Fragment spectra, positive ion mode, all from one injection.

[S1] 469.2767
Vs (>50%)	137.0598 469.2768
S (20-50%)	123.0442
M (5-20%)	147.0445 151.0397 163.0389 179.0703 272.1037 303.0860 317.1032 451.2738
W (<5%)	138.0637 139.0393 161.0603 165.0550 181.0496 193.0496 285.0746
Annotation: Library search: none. Candidate ion formulas, none certain: C23H42NaO8+ (68% of fragment height). Low-mass fragments fit 123.0442 C7H7O2+. Observed at 183 s.

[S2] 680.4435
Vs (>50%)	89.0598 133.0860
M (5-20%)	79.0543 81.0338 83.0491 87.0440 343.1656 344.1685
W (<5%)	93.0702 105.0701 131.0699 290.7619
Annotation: Tentatively OCCOCCOCCOCCOCCOCCOCCCCOCCOCCOCCOCCOCCOCCOCCO or a related isomer (C30H62O15, [M+NH4]+). Class: Organooxygen compounds. A better scan would help confirm this. (p = 0.51). Observed at 187 s.
Fragment ions: 131.0699 = C6H11O3+; 105.0701 = C8H9+; 93.0702 = C7H9+; 89.0598 = C4H9O2+; 87.0440 = C4H7O2+; 83.0491 = C5H7O+; 81.0338 = C5H5O+; 79.0543 = C6H7+
Possible structures for C30H62O15 [M+NH4]+ (probability): 0.30 CCOCCOCCOCCOCCOCCOCCOCCOCCOCCOCCOCCOCCOCCOCCO; 0.12 OCCOCCOCCOCCOCCOCCOCCCCOCCOCCOCCOCCOCCOCCOCCO; 0.58 not listed

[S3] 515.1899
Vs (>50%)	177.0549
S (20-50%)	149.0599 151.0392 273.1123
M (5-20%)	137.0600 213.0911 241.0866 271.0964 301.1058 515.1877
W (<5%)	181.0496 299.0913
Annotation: Likely formula C27H30O10 ([M+H]+, ion C27H31O10+). (p = 0.80). Observed at 185 s.
Fragment ions: 515.1877 = C27H31O10+ precursor; 299.0913 = C17H15O5+; 273.1123 = C16H17O4+; 271.0964 = C16H15O4+; 241.0866 = C15H13O3+; 213.0911 = C14H13O2+; 181.0496 = C9H9O4+; 177.0549 = C10H9O3+; 151.0392 = C8H7O3+; 149.0599 = C9H9O2+; 137.0600 = C8H9O2+
Possible structures for C27H30O10 [M+H]+ (probability): 0.34 COc1cc(C(CO)C(=O)c2ccc(OC(CO)C(O)c3ccc(O)c(OC)c3)c(OC)c2)ccc1O; 0.66 not listed

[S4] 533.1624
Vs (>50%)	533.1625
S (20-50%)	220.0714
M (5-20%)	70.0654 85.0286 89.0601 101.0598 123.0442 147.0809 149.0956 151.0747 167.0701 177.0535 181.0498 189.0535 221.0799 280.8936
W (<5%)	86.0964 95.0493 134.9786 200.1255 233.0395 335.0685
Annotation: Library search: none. Formula: undetermined. Low-mass fragments fit 123.0442 C7H7O2+, 101.0598 C5H9O2+, 95.0493 C6H7O+, 89.0601 C4H9O2+, 86.0964 C5H12N+, 85.0286 C4H5O2+, 70.0654 C4H8N+. Often a marker: 89.0601 (polyethylene glycol unit), 70.0654 (proline immonium); isomers are possible. Observed at 181 s.

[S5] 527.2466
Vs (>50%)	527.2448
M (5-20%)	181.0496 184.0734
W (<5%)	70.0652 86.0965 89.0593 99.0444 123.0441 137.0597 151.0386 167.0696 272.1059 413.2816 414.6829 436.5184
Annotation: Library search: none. Formula: undetermined. Low-mass fragments fit 123.0441 C7H7O2+, 99.0444 C5H7O2+, 89.0593 C4H9O2+, 86.0965 C5H12N+, 70.0652 C4H8N+. Often a marker: 70.0652 (proline immonium); isomers are possible. Observed at 185 s.

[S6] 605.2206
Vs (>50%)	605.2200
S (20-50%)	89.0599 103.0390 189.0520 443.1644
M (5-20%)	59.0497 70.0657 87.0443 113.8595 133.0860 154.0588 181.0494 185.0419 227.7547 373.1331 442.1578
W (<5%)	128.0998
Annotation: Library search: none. Formula: undetermined. Low-mass fragments fit 103.0390 C4H7O3+, 89.0599 C4H9O2+, 87.0443 C4H7O2+, 70.0657 C4H8N+, 59.0497 C3H7O+. Often a marker: 89.0599 (polyethylene glycol unit), 70.0657 (proline immonium); isomers are possible. Observed at 181 s.

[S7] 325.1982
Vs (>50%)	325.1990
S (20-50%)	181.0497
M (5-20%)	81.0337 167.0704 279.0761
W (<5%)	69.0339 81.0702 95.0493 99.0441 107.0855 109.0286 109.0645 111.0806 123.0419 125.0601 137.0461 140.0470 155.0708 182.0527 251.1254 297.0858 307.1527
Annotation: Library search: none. Formula: undetermined. Low-mass fragments fit 137.0461 C5H5N4O+, 125.0601 C7H9O2+, 111.0806 C7H11O+, 109.0286 C6H5O2+, 107.0855 C8H11+, 99.0441 C5H7O2+, 95.0493 C6H7O+, 81.0702 C6H9+, 81.0337 C5H5O+, 69.0339 C4H5O+. Observed at 181 s.

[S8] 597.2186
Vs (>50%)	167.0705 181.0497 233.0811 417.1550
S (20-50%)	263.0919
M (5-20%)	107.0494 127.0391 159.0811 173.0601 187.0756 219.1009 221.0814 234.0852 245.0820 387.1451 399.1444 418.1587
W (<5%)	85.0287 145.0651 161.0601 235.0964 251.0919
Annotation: Tentatively COc1cc(C(=O)C2COC(c3cc(OC)c(OC4OC(CO)C(O)C(O)C4O)c(OC)c3)C2CO)cc(OC)c1O or a related isomer (C28H36O14, [M+H]+). Class: Lignan glycosides. (p = 0.51). Observed at 180 s.
Fragment ions: 417.1550 = C22H25O8+; 399.1444 = C22H23O7+; 387.1451 = C21H23O7+; 263.0919 = C14H15O5+; 251.0919 = C13H15O5+; 245.0820 = C14H13O4+; 235.0964 = C13H15O4+; 233.0811 = C13H13O4+; 221.0814 = C12H13O4+; 219.1009 = C13H15O3+; 187.0756 = C12H11O2+; 181.0497 = C9H9O4+; 173.0601 = C11H9O2+; 167.0705 = C9H11O3+; 161.0601 = C10H9O2+; 159.0811 = C11H11O+; 145.0651 = C10H9O+; 127.0391 = C6H7O3+; 107.0494 = C7H7O+; 85.0287 = C4H5O2+

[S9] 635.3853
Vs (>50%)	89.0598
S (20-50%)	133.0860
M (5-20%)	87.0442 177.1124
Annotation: Likely HO-PEG14-OH, OCCOCCOCCOCCOCCOCCOCCOCCOCCOCCOCCOCCOCCOCCO or a close isomer (C28H58O15, [M+H]+). Class: Organooxygen compounds. (p = 0.81). Observed at 186 s.
Fragment ions: 177.1124 = C8H17O4+; 89.0598 = C4H9O2+; 87.0442 = C4H7O2+
Possible structures for C28H58O15 [M+H]+ (probability): 0.42 HO-PEG14-OH, OCCOCCOCCOCCOCCOCCOCCOCCOCCOCCOCCOCCOCCOCCO; 0.58 not listed

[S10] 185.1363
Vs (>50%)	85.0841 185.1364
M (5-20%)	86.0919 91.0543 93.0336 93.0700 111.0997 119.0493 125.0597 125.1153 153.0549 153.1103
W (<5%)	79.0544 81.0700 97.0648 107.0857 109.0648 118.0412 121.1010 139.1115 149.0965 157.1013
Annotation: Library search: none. Formula: undetermined. Mass differences fit CH4O to 153.1103, C2H4O2 to 125.1153. Low-mass fragments fit 81.0700 C6H9+. Observed at 185 s.

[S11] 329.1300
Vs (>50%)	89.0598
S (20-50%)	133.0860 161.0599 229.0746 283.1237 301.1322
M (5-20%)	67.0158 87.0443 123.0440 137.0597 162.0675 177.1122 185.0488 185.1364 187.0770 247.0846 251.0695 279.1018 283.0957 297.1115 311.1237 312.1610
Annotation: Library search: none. Formula: undetermined. Low-mass fragments fit 123.0440 C7H7O2+, 89.0598 C4H9O2+, 87.0443 C4H7O2+. Often a marker: 89.0598 (polyethylene glycol unit); isomers are possible. Observed at 184 s.

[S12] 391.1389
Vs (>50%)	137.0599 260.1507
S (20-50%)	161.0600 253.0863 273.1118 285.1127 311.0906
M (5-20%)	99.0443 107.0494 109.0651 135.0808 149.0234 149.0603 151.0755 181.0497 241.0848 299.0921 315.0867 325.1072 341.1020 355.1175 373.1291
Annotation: Likely formula C20H22O8 ([M+H]+, ion C20H23O8+). (p = 0.72). Observed at 183 s.
Fragment ions: 373.1291 = C20H21O7+ loss of H2O; 355.1175 = C20H19O6+ loss of 2 H2O; 341.1020 = C19H17O6+ loss of CH6O2; 325.1072 = C19H17O5+ loss of CH6O3; 315.0867 = C17H15O6+ loss of C3H8O2; 311.0906 = C18H15O5+ loss of C2H8O3; 299.0921 = C17H15O5+ loss of C3H8O3; 285.1127 = C17H17O4+; 273.1118 = C16H17O4+; 253.0863 = C16H13O3+; 181.0497 = C9H9O4+; 161.0600 = C10H9O2+; 151.0755 = C9H11O2+; 149.0603 = C9H9O2+; 149.0234 = C8H5O3+; 137.0599 = C8H9O2+; 135.0808 = C9H11O+; 109.0651 = C7H9O+; 107.0494 = C7H7O+; 99.0443 = C5H7O2+

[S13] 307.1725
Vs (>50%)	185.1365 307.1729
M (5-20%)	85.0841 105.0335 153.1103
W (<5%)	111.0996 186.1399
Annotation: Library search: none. Candidate ion formulas, none certain: C18H27O2S+ (64% of fragment height). Top candidate: [M+H]+ of C18H26O2S. Under C18H27O2S+: fragments: 185.1365 C11H21S+, 105.0335 C7H5O+. Observed at 184 s.

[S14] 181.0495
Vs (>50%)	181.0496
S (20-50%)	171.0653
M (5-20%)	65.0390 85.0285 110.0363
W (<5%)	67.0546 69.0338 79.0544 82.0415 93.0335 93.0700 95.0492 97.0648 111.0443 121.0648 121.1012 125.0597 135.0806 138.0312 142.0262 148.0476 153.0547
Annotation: [M+H-H2O]+ of C9H10O5; best candidate, uncertain: Syringic acid, COc1cc(C(=O)O)cc(OC)c1O. (p = 0.56). Observed at 185 s.
Fragment ions: 181.0496 = C9H9O4+ precursor; 153.0547 = C8H9O3+ loss of CO; 142.0262 = C6H6O4+•; 138.0312 = C7H6O3+•; 125.0597 = C7H9O2+ loss of C2O2; 111.0443 = C6H7O2+ loss of C3H2O2; 110.0363 = C6H6O2+•; 97.0648 = C6H9O+ loss of C3O3; 95.0492 = C6H7O+ loss of C3H2O3; 93.0700 = C7H9+ loss of C2O4; 93.0335 = C6H5O+ loss of C3H4O3; 85.0285 = C4H5O2+ loss of C5H4O2; 79.0544 = C6H7+; 69.0338 = C4H5O+; 67.0546 = C5H7+; 65.0390 = C5H5+
Possible structures for C9H10O5 [M+H-H2O]+ (probability): 0.56 Syringic acid, COc1cc(C(=O)O)cc(OC)c1O; 0.05 3-Hydroxy-4,5-dimethoxybenzoic acid, COc1cc(C(=O)O)cc(O)c1OC; 0.39 not listed

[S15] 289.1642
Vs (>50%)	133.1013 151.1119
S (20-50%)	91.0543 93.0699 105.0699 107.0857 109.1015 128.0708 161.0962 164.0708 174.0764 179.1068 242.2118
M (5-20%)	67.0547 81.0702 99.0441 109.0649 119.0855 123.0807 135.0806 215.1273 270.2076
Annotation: Likely formula C14H24O6 ([M+H]+, ion C14H25O6+). (p = 0.82). Observed at 186 s.
Fragment ions: 215.1273 = C11H19O4+ loss of C3H6O2; 179.1068 = C11H15O2+; 161.0962 = C11H13O+; 151.1119 = C10H15O+; 135.0806 = C9H11O+; 123.0807 = C8H11O+; 119.0855 = C9H11+; 109.1015 = C8H13+; 109.0649 = C7H9O+; 107.0857 = C8H11+; 105.0699 = C8H9+; 99.0441 = C5H7O2+; 93.0699 = C7H9+; 91.0543 = C7H7+; 81.0702 = C6H9+; 67.0547 = C5H7+

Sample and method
Organism: Homo sapiens
MS platform: Q Exactive
Study design: Study assesses how swabs used for collecting fecal samples affect LC-MS metabolomics. Swab types S1, S2 and S3 were extracted with water, ethanol or methanol at different concentrations, alongside swab-free blanks and fecal dilution series.
Material: feces
Swab type: S3
Method: C18 RP-UHPLC Q Exactive positive
Extract: 90% methanol
Project: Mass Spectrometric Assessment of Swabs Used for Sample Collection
